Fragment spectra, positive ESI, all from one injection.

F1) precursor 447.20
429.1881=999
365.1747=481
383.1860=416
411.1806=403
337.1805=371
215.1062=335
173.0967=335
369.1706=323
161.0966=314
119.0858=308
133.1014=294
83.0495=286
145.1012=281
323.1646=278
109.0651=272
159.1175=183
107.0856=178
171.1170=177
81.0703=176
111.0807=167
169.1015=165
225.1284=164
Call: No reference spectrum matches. No confident formula. Small ions: 171.1170 C13H15+, 169.1015 C13H13+, 159.1175 C12H15+, 133.1014 C10H13+, 119.0858 C9H11+, 111.0807 C7H11O+, 109.0651 C7H9O+, 107.0856 C8H11+, 83.0495 C5H7O+, 81.0703 C6H9+. Retention time: 6.6 min.

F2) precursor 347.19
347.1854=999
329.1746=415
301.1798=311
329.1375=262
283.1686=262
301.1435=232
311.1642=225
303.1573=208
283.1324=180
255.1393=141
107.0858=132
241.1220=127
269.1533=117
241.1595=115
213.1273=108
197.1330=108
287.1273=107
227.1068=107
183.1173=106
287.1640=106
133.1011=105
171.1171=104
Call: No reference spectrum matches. No confident formula. Small ions: 171.1171 C13H15+, 133.1011 C10H13+, 107.0858 C8H11+. Retention time: 6.6 min.

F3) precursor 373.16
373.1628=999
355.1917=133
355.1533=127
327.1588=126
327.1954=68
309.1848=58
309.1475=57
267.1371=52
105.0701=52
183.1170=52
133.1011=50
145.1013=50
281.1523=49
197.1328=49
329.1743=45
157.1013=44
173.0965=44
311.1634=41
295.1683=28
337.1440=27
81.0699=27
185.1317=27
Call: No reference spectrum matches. No confident formula. Small ions: 133.1011 C10H13+, 105.0701 C8H9+, 81.0699 C6H9+. Retention time: 6.7 min.

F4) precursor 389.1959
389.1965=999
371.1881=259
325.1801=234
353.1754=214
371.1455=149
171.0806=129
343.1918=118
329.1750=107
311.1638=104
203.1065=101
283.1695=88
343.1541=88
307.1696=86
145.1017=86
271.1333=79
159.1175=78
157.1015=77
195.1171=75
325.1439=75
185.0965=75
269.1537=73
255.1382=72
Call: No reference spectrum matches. No confident formula. Small ions: 159.1175 C12H15+. Retention time: 6.8 min.

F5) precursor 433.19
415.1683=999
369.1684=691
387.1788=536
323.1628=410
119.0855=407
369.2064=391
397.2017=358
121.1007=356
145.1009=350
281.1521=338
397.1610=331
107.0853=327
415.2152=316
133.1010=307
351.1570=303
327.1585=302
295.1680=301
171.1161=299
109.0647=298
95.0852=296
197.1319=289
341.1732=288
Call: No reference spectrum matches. No confident formula. Small ions: 133.1010 C10H13+, 119.0855 C9H11+, 109.0647 C7H9O+, 107.0853 C8H11+, 95.0852 C7H11+. Retention time: 6.8 min.

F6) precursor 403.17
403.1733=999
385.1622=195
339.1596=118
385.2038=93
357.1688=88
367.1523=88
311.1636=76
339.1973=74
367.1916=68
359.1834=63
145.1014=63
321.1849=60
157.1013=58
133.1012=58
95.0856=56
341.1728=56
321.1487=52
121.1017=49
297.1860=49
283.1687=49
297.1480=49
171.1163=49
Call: Reads as calcium adduct ion (CaC17H33NO5S+). Retention time: 6.8 min.

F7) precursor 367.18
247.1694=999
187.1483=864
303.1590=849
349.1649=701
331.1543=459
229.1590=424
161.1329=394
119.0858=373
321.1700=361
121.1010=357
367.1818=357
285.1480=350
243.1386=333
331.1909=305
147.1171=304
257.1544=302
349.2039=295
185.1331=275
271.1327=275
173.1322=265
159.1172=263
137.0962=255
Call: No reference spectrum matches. No confident formula. Small ions: 173.1322 C13H17+, 161.1329 C12H17+, 159.1172 C12H15+, 147.1171 C11H15+, 137.0962 C9H13O+, 121.1010 C9H13+, 119.0858 C9H11+. Retention time: 6.8 min.

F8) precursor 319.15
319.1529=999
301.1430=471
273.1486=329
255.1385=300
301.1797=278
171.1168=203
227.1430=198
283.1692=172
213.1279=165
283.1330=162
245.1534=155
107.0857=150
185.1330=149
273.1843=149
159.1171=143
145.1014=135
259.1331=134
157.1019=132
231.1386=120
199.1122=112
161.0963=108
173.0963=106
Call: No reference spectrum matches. No confident formula. Small ions: 159.1171 C12H15+, 107.0857 C8H11+. Retention time: 6.8 min.

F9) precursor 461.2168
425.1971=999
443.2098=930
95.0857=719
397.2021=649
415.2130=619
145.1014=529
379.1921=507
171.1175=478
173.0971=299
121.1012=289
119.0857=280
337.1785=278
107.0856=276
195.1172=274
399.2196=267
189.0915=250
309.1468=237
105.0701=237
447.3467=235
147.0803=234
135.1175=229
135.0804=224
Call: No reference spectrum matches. No confident formula. Small ions: 171.1175 C13H15+, 135.1175 C10H15+, 135.0804 C9H11O+, 121.1012 C9H13+, 119.0857 C9H11+, 107.0856 C8H11+, 105.0701 C8H9+, 95.0857 C7H11+. Retention time: 6.8 min.

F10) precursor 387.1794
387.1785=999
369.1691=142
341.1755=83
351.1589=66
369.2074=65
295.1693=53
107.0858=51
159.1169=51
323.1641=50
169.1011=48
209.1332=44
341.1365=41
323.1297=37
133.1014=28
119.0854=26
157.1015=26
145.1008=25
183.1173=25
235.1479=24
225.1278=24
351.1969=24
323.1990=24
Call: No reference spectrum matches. No confident formula. Small ions: 169.1011 C13H13+, 159.1169 C12H15+, 133.1014 C10H13+, 119.0854 C9H11+, 107.0858 C8H11+. Retention time: 6.8 min.

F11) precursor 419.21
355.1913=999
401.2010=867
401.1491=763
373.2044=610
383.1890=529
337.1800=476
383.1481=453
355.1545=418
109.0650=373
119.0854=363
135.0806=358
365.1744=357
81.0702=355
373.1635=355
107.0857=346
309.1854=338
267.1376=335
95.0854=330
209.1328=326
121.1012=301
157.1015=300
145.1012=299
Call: Reads as calcium adduct ion (CaC17H36N4O3Cl+). Retention time: 6.8 min.

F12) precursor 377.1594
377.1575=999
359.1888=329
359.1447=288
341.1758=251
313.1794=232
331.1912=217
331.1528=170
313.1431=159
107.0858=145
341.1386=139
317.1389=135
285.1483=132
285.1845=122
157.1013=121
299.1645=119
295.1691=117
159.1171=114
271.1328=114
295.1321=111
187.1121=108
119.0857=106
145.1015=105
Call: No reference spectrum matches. No confident formula. Small ions: 159.1171 C12H15+, 119.0857 C9H11+, 107.0858 C8H11+. Retention time: 6.9 min.

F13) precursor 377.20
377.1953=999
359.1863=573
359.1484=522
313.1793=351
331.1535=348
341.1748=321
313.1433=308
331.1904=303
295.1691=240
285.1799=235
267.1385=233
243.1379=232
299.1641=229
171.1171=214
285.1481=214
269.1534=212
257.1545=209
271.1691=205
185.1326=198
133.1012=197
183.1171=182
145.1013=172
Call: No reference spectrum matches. No confident formula. Small ions: 171.1171 C13H15+, 133.1012 C10H13+. Retention time: 6.9 min.

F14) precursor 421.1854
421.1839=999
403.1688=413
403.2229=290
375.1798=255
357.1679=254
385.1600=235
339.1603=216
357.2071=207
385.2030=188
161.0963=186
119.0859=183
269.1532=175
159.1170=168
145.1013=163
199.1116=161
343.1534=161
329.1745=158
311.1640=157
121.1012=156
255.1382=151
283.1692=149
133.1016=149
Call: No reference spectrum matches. No confident formula. Small ions: 159.1170 C12H15+, 133.1016 C10H13+, 121.1012 C9H13+, 119.0859 C9H11+. Retention time: 6.9 min.

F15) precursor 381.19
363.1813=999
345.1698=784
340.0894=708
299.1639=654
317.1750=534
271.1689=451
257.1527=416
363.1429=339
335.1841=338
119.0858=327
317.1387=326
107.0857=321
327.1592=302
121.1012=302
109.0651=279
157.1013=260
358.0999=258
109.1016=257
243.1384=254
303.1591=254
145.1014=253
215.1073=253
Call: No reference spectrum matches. No confident formula. Small ions: 121.1012 C9H13+, 119.0858 C9H11+, 109.1016 C8H13+, 109.0651 C7H9O+, 107.0857 C8H11+. Retention time: 6.9 min.

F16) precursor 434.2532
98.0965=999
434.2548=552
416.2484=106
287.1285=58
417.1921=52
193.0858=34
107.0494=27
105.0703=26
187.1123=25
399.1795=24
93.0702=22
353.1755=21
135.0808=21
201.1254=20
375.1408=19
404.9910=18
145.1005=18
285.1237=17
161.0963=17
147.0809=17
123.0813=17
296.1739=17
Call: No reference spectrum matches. No confident formula. Small ions: 98.0965 C6H12N+. Retention time: 7.0 min.

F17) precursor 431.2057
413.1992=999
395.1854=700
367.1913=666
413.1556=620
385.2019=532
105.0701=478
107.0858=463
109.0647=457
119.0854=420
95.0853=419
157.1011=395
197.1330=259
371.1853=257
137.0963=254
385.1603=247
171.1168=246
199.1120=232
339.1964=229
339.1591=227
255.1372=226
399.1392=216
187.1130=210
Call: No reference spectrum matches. No confident formula. Small ions: 171.1168 C13H15+, 137.0963 C9H13O+, 119.0854 C9H11+, 109.0647 C7H9O+, 107.0858 C8H11+, 105.0701 C8H9+, 95.0853 C7H11+. Retention time: 7.0 min.

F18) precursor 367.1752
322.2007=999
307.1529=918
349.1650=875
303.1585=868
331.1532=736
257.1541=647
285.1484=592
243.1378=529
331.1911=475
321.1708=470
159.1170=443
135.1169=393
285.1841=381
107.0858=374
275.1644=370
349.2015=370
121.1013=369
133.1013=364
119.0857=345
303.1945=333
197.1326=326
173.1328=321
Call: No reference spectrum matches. No confident formula. Small ions: 173.1328 C13H17+, 159.1170 C12H15+, 135.1169 C10H15+, 133.1013 C10H13+, 121.1013 C9H13+, 119.0857 C9H11+, 107.0858 C8H11+. Retention time: 7.0 min.

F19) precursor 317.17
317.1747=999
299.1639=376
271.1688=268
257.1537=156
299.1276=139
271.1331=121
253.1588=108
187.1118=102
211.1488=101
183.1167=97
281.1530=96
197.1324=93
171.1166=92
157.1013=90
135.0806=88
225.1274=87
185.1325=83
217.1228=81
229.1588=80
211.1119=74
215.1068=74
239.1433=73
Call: Reads as calcium adduct ion (CaC14H31NO2S+). Retention time: 7.0 min.

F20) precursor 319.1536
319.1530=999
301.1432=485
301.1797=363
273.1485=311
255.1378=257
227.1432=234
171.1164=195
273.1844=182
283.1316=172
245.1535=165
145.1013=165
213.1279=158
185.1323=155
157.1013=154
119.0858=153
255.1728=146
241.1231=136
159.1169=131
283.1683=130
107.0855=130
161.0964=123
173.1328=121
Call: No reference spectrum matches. No confident formula. Small ions: 173.1328 C13H17+, 171.1164 C13H15+, 159.1169 C12H15+, 119.0858 C9H11+, 107.0855 C8H11+. Retention time: 7.0 min.

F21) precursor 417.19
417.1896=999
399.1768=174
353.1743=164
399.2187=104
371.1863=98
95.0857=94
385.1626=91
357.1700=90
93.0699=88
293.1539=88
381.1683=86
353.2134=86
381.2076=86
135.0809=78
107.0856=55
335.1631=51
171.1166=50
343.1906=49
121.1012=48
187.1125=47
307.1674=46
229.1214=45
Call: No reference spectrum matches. No confident formula. Small ions: 171.1166 C13H15+, 135.0809 C9H11O+, 121.1012 C9H13+, 107.0856 C8H11+, 95.0857 C7H11+, 93.0699 C7H9+. Retention time: 7.0 min.

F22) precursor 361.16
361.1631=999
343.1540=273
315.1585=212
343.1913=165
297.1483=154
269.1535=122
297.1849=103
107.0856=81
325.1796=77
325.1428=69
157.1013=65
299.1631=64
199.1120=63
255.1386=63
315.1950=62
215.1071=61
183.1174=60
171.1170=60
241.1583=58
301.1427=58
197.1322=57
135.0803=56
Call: Reads as calcium adduct ion (CaC15H31NO4S+). Retention time: 7.0 min.

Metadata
Source given for the study: environmental samples
MS platform: Q Exactive
Preparation in this study: Seawater extracted by PPL solid-phase extraction, eluted with 100% methanol; reverse-phase C18 LC-MS/MS on a Q Exactive in positive electrospray mode.
This injection: method: C18 reverse phase, positive ESI, Q Exactive; extract: PPL solid-phase extraction, methanol elution; material: seawater dissolved organic matter
Data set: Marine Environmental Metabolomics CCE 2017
Tags: Metabolomics, Dissolved Organic Matter, DOM, Environmental Metabolomics
